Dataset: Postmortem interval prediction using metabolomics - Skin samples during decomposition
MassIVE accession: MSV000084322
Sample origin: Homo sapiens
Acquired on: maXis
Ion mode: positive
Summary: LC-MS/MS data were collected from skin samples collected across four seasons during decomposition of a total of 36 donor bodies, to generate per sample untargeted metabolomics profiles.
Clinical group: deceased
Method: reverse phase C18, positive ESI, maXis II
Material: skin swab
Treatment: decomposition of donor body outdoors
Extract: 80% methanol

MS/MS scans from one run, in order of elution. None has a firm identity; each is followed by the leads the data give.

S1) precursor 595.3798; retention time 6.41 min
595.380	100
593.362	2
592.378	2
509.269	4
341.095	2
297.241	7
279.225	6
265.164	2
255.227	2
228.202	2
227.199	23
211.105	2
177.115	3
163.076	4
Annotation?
Ion formula probably C31H56NaO9+. Another ion of the same compound would help confirm this. (p = 0.67).
Annotated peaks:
  m/z 595.380 C31H56NaO9+ (precursor)
  m/z 509.269 C25H42NaO9+ (C6H14 lost)
  m/z 265.164 C12H25O6+
  m/z 227.199 C14H27O2+
  m/z 163.076 C10H11O2+

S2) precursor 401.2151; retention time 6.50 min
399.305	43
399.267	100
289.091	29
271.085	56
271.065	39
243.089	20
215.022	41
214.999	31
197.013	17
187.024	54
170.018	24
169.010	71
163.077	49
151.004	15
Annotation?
Ion formula probably C20H33O8+. This scan alone may not settle the call. Some main peaks are unassigned, so the spectrum may be mixed.

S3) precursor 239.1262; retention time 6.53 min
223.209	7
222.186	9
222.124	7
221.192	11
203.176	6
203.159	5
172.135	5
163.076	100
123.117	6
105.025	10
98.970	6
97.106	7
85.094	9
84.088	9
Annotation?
Ion C13H19O4+, likely [M+H]+ of C13H18O4; structure open. This scan alone may not settle the call. (p = 0.91).
Annotated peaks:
  m/z 163.076 C10H11O2+ (C3H8O2 lost)
  m/z 123.117 C9H15+ (C4H4O4 lost)

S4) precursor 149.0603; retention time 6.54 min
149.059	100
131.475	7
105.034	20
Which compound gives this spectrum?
The ion is C9H9O2+. This scan alone may not settle the call. (p = 0.95).
Structure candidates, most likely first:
  Cinnamic acid, O=C(O)C=Cc1ccccc1 as [M+H]+: 19%
  Vinyl benzoate, C=COC(=O)c1ccccc1 as [M+H]+: 7%
  2-Hydroxyethyl benzoate, O=C(OCCO)c1ccccc1 as [M+H-H2O]+: 4%
  2-phenyl-1,3-dioxolan-2-ol, OC1(c2ccccc2)OCCO1 as [M+H-H2O]+: 3%
  something else: 67%
Annotated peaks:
  m/z 149.059 C9H9O2+ (precursor)
  m/z 105.034 C7H5O+ (C2H4O lost)

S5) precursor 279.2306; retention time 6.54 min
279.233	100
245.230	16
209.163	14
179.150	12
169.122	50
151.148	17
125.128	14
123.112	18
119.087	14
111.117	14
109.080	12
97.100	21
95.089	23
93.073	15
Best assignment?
The ion is C18H31O2+. This scan alone may not settle the call.

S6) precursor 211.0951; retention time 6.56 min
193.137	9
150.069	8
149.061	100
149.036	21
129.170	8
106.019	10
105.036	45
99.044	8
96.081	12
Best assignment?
[M+H]+ of C11H14O4, probably 2-(2-Hydroxyethoxy)ethyl benzoate, O=C(OCCOCCO)c1ccccc1. Class: Benzene and substituted derivatives. This scan alone may not settle the call. (p = 0.76).
Structure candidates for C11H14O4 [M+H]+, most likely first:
  2-(2-Hydroxyethoxy)ethyl benzoate, O=C(OCCOCCO)c1ccccc1: 76%
  something else: 24%
Annotated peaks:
  m/z 149.061 C9H9O2+ (piece *CCOC(=O)c1ccccc1)
  m/z 99.044 C5H7O2+ (C6H8O2 lost)

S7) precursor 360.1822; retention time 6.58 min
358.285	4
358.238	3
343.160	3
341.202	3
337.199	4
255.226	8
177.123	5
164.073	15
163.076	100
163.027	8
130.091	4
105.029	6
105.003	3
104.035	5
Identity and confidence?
Likely Di(propylene glycol) dibenzoate, CC(COCC(C)OC(=O)c1ccccc1)OC(=O)c1ccccc1 or a close isomer (C20H22O5, [M+NH4]+). This scan alone may not settle the call. (p = 0.79).
Structure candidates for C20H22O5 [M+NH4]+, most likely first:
  Di(propylene glycol) dibenzoate, CC(COCC(C)OC(=O)c1ccccc1)OC(=O)c1ccccc1: 46%
  2-(2-benzoyloxypropoxy)propyl benzoate, CC(COC(=O)c1ccccc1)OCC(C)OC(=O)c1ccccc1: 19%
  2-(1-benzoyloxypropan-2-yloxy)propyl benzoate, CC(COC(=O)c1ccccc1)OC(C)COC(=O)c1ccccc1: 9%
  3-(3-benzoyloxypropoxy)propyl benzoate, O=C(OCCCOCCCOC(=O)c1ccccc1)c1ccccc1: 8%
  something else: 18%
Annotated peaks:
  m/z 163.076 C10H11O2+ (C10H15NO3 lost)

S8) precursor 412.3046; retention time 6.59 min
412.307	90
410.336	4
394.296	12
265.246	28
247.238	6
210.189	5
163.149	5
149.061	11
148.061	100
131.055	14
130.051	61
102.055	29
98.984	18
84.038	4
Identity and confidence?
Ion C23H42NO5+, likely [M+H]+ of C23H41NO5; structure open. This scan alone may not settle the call. (p = 0.75).
Annotated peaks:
  m/z 412.307 C23H42NO5+ (precursor)
  m/z 394.296 C23H40NO4+ (H2O lost)
  m/z 163.149 C12H19+
  m/z 148.061 C5H10NO4+
  m/z 130.051 C5H8NO3+
  m/z 102.055 C4H8NO2+

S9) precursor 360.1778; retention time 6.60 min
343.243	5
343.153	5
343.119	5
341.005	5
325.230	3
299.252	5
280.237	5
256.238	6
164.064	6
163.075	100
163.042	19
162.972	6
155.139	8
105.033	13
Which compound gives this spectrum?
Likely Di(propylene glycol) dibenzoate, CC(COCC(C)OC(=O)c1ccccc1)OC(=O)c1ccccc1 or a close isomer (C20H22O5, [M+NH4]+). This scan alone may not settle the call. (p = 0.79).
Structure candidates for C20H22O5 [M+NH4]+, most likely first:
  Di(propylene glycol) dibenzoate, CC(COCC(C)OC(=O)c1ccccc1)OC(=O)c1ccccc1: 46%
  2-(2-benzoyloxypropoxy)propyl benzoate, CC(COC(=O)c1ccccc1)OCC(C)OC(=O)c1ccccc1: 19%
  2-(1-benzoyloxypropan-2-yloxy)propyl benzoate, CC(COC(=O)c1ccccc1)OC(C)COC(=O)c1ccccc1: 9%
  3-(3-benzoyloxypropoxy)propyl benzoate, O=C(OCCCOCCCOC(=O)c1ccccc1)c1ccccc1: 8%
  something else: 18%
Annotated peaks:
  m/z 343.153 C20H23O5+ (NH3 lost)
  m/z 163.075 C10H11O2+ (C10H15NO3 lost)
  m/z 105.033 C7H5O+

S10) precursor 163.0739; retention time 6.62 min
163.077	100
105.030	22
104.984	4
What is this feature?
The ion is C10H11O2+. This scan alone may not settle the call.

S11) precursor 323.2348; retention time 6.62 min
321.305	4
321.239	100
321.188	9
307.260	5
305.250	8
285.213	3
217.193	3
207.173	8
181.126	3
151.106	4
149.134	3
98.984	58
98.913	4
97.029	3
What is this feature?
The ion is C16H36O4P+. This scan alone may not settle the call. Some main peaks are unassigned, so the spectrum may be mixed.

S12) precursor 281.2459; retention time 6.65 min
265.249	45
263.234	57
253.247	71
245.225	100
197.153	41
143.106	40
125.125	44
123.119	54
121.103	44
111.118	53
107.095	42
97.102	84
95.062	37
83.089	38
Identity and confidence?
Precursor loses 2 H2O to 245.225. Fragments with one fitting formula: 111.118 C8H15+, 97.102 C7H13+.

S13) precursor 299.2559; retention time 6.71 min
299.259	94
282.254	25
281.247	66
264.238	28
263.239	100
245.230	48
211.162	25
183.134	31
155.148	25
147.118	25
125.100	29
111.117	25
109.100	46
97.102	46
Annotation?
Ion formula probably C18H35O3+.

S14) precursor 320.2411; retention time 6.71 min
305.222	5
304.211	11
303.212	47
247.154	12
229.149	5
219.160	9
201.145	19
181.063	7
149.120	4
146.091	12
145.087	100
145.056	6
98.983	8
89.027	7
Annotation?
Ion C16H34NO5+, likely [M+NH4]+ of C16H30O5; structure open. This scan alone may not settle the call. (p = 0.86).
Annotated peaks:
  m/z 304.211 C15H30NO5+ (CH4 lost)
  m/z 247.154 C12H23O5+ (C4H11N lost)
  m/z 219.160 C11H23O4+ (C5H11NO lost)
  m/z 145.087 C7H13O3+ (C9H21NO2 lost)

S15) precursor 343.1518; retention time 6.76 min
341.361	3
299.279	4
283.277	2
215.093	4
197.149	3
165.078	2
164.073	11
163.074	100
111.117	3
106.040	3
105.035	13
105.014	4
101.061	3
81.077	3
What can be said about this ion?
The ion is C20H23O5+. This scan alone may not settle the call. Some main peaks are unassigned, so the spectrum may be mixed.
